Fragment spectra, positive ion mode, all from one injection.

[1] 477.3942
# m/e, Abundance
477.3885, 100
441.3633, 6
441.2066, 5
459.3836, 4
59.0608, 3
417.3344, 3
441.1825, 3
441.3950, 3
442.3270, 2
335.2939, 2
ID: Mass differences fit H2O to 459.3836. By mass alone: 59.0608 C2H7N2+. It comes off at 191 s.

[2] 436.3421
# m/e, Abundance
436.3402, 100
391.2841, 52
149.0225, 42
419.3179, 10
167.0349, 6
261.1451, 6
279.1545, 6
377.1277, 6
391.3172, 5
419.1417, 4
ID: Tentatively Diisononyl phthalate, CC(C)CCCCCCOC(=O)c1ccccc1C(=O)OCCCCCCC(C)C or a related isomer (C26H42O4, [M+NH4]+). A better scan would help confirm this. It comes off at 305 s.
Chance of each structure for C26H42O4 [M+NH4]+: Diisononyl phthalate, CC(C)CCCCCCOC(=O)c1ccccc1C(=O)OCCCCCCC(C)C 48%; Bis(3,5,5-trimethylhexyl) phthalate, CC(CCOC(=O)c1ccccc1C(=O)OCCC(C)CC(C)(C)C)CC(C)(C)C 4%; other 48%

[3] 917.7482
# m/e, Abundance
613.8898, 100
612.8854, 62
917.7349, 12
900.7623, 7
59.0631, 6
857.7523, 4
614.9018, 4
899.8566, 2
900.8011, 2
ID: Tentative composition C58H102NaO6+. This ion alone may not settle the call. It comes off at 623 s.

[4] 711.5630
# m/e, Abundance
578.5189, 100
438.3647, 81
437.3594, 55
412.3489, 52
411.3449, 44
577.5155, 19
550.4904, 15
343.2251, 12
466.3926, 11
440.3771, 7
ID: Tentative composition C47H76NaO3+. This ion alone may not settle the call. It comes off at 554 s.

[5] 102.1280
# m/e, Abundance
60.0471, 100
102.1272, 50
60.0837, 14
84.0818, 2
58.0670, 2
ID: Tentative composition C6H16N+. It comes off at 210 s.

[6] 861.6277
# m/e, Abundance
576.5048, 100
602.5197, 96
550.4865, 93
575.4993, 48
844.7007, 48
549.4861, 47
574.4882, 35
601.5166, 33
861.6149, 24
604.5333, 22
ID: Tentative composition C53H90KO6+. It comes off at 579 s.

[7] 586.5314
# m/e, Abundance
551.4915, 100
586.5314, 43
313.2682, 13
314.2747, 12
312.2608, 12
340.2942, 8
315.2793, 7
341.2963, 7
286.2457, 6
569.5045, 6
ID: Candidate ion formulas, none certain: C37H68N3O2+ (score 0.25, explains 49%). It comes off at 450 s.

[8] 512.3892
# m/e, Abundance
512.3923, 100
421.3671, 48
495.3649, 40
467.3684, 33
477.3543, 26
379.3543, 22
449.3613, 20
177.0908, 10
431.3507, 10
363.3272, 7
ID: Tentative composition C29H54NO6+. A better scan would help confirm this. It comes off at 232 s.

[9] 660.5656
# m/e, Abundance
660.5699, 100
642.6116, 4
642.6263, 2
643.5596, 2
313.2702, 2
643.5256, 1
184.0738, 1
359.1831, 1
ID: Reads as inorganic or metal-containing ion. It comes off at 514 s.

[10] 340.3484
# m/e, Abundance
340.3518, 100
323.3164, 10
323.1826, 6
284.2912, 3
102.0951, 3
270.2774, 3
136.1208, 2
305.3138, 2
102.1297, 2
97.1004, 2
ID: Mass differences fit H2O + NH3 to 305.3138. By mass alone: 97.1004 C7H13+. It comes off at 276 s.

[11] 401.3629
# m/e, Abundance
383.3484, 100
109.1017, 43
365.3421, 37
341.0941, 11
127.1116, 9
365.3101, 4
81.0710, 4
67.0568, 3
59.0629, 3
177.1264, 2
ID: Mass differences fit 2 H2O to 365.3421. By mass alone: 109.1017 C8H13+. It comes off at 221 s.

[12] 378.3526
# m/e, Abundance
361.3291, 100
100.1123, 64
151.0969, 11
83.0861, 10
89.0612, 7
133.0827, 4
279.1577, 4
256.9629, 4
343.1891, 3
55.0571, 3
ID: By mass alone: 100.1123 C6H14N+, 83.0861 C6H11+. It comes off at 200 s.

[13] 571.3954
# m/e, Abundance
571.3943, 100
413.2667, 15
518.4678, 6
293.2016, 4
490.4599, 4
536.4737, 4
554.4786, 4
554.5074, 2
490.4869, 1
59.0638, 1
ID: Tentative composition C33H56NaO6+. This ion alone may not settle the call. It comes off at 254 s.

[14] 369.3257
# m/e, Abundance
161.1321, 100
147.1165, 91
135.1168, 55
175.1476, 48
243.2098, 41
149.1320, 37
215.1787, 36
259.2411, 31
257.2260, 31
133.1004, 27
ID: Candidate ion formulas, none certain: C25H41N2+ (score 0.44, explains 92%). By mass alone: 161.1321 C12H17+, 147.1165 C11H15+, 135.1168 C10H15+. It comes off at 669 s.

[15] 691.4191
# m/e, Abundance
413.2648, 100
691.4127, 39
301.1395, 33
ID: Peaks explained: 413.2648 C24H38NaO4+, 301.1395 C16H22NaO4+. Tentative composition C40H60NaO8+. It comes off at 711 s.

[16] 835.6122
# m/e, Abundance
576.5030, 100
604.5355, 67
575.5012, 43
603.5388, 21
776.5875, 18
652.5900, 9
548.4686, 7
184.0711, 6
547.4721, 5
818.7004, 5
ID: Tentative composition C51H88KO6+. It comes off at 572 s.

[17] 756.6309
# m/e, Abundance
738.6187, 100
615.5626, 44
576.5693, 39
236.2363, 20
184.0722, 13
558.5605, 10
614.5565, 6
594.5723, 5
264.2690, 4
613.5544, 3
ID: Ion formula C44H86NO8+; adduct and structure open. A better scan would help confirm this. It comes off at 448 s.

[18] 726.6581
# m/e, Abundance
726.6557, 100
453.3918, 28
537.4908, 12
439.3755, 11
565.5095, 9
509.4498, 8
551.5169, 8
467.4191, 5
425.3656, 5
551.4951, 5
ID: Tentative composition C44H88NO6+. It comes off at 582 s.

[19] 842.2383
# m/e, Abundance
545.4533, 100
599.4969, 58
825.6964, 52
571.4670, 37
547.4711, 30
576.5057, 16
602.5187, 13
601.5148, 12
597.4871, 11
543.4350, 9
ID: Reads as siloxane background ion. A better scan would help confirm this. It comes off at 583 s.

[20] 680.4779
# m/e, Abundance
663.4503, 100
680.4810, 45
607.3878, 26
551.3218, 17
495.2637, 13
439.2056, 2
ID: Likely Tris(2,4-di-tert-butylphenyl)phosphate, CC(C)(C)c1ccc(OP(=O)(Oc2ccc(C(C)(C)C)cc2C(C)(C)C)Oc2ccc(C(C)(C)C)cc2C(C)(C)C)c(C(C)(C)C)c1 (C42H63O4P, [M+NH4]+). Likely class: Organic phosphoric acids and derivatives. It comes off at 722 s.
Chance of each structure for C42H63O4P [M+NH4]+: Tris(2,4-di-tert-butylphenyl)phosphate, CC(C)(C)c1ccc(OP(=O)(Oc2ccc(C(C)(C)C)cc2C(C)(C)C)Oc2ccc(C(C)(C)C)cc2C(C)(C)C)c(C(C)(C)C)c1 73%; other 27%

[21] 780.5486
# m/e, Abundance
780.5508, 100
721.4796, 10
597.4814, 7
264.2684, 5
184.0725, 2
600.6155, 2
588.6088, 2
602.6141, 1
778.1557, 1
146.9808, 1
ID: Tentative composition C42H80NNaO8P+. The call may need more than this one scan. It comes off at 488 s.

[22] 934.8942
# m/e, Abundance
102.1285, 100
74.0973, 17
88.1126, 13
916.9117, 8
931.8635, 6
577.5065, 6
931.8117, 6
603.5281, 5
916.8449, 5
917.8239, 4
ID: By mass alone: 102.1285 C6H16N+, 88.1126 C5H14N+, 74.0973 C4H12N+. It comes off at 638 s.

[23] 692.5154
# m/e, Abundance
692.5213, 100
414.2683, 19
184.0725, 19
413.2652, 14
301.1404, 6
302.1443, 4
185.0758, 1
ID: Assigned ions: 413.2652 C19H42O7P+, 301.1404 C11H26O7P+, 184.0725 C5H15NO4P+. Tentative composition C37H75NO8P+. It comes off at 347 s.

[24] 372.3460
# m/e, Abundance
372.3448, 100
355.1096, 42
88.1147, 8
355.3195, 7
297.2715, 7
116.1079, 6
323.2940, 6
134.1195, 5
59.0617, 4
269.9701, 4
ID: Tentative composition C22H46NO3+. It comes off at 205 s.

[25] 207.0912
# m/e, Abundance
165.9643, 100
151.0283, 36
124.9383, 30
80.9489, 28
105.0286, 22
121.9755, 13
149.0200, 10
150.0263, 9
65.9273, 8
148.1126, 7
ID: Reads as calcium adduct ion (CaC8H18NONa+). It comes off at 736 s.

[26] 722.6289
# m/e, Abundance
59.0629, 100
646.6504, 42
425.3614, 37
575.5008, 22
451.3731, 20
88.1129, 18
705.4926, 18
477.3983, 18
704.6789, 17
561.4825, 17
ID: Fragment formulas: 575.5008 C37H67O4+, 425.3614 C26H49O4+. Tentative composition C44H84NO6+. It comes off at 544 s.

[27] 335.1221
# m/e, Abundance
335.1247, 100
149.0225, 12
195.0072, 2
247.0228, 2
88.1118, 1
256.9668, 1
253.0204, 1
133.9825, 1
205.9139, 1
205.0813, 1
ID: Tentatively Benzyl butyl phthalate, CCCCOC(=O)c1ccccc1C(=O)OCc1ccccc1 or a related isomer (C19H20O4, [M+Na]+). This ion alone may not settle the call. It comes off at 741 s.

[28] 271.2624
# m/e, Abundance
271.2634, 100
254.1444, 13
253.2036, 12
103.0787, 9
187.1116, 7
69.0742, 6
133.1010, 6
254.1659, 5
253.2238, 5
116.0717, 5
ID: No confident match or formula. It comes off at 194 s.

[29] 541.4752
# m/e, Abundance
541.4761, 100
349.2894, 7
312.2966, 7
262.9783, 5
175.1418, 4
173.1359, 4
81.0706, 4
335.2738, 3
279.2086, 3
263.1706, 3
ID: Tentative composition C40H61+. It comes off at 581 s.

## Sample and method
Method: positive mode QTOF
Run type: pooled QC
Study: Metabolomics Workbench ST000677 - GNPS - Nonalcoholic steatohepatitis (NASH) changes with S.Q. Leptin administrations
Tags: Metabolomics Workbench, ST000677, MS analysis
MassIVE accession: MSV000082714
